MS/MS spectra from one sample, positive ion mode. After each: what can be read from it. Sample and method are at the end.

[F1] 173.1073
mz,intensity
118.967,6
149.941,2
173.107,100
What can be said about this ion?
Tentative composition C11H13N2+. This scan alone may not settle the call. Elutes at 574 s.

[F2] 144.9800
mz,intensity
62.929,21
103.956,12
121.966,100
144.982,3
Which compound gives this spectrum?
Likely inorganic or metal-containing ion. This scan alone may not settle the call. Elutes at 571 s.

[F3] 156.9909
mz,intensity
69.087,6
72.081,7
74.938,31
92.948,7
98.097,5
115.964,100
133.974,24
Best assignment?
Likely inorganic or metal-containing ion. Elutes at 573 s.

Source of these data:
Source: Rattus
Acquired on: Q Exactive
Preparation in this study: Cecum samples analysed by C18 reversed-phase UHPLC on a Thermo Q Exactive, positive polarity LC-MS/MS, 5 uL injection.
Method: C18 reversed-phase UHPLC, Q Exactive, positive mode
Material: cecum
Project: SEED - Rat Cecum
Keywords: SEED, CMI, rat, cecum
